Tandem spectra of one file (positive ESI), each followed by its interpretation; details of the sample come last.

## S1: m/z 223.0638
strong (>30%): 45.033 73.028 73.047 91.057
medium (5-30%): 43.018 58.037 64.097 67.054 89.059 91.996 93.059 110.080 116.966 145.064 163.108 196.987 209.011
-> No formula scored well. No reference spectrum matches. Retention time: 1.9 min. CE 35.

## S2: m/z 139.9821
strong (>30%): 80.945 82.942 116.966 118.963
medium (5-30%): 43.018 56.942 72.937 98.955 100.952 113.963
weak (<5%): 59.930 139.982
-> Likely inorganic or metal-containing ion. Retention time: 1.9 min. CE 35.

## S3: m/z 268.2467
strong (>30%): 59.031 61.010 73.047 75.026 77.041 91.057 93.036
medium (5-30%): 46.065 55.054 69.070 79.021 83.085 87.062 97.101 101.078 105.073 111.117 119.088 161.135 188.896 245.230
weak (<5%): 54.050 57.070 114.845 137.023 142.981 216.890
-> No formula scored well. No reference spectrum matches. Retention time: 1.9 min. CE 35.

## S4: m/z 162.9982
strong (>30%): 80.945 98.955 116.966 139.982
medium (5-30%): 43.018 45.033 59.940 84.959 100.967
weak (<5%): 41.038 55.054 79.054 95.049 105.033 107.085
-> Likely inorganic or metal-containing ion. Retention time: 1.9 min. CE 35.

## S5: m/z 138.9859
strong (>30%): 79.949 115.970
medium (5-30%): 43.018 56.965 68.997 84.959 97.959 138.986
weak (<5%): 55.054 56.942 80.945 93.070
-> Likely inorganic or metal-containing ion. Retention time: 1.9 min. CE 35.

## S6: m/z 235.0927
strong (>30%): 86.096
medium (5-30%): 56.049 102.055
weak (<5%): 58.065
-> Tentatively Ethylenediaminetriacetic acid, O=C(O)CNCCN(CC(=O)O)CC(=O)O (C8H14N2O6, [M+H]+). Likely class: Carboxylic acids and derivatives. A better scan would help confirm this. The spectrum may be mixed. Retention time: 1.9 min. CE 35.
Structure candidates for C8H14N2O6 [M+H]+, most likely first: Ethylenediaminetriacetic acid, O=C(O)CNCCN(CC(=O)O)CC(=O)O (0.62); not listed (0.38)
Assigned peaks: 102.055 C4H8NO2+ (C4H7NO4 lost); 86.096 C5H12N+ (C3H3NO6 lost); 56.049 C3H6N+ (C5H9NO6 lost)

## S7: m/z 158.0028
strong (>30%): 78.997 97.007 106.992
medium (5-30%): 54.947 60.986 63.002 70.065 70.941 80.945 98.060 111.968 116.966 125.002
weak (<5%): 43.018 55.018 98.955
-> No formula scored well. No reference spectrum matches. Retention time: 1.9 min. CE 35.

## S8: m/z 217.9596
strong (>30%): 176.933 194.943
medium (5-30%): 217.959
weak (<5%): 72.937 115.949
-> Likely inorganic or metal-containing ion. Retention time: 1.9 min. CE 35.

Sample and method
Sample origin: Homo sapiens
Acquired on: Thermo Orbitrap Fusion Lumos Tribrid
Material: bone marrow serum
Method: reversed-phase positive
Time: day 28 after CAR T infusion
Clinical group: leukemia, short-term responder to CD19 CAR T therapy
Treatment: CD19 CAR T cell therapy
Sample metadata: outcome: Short term responders
Data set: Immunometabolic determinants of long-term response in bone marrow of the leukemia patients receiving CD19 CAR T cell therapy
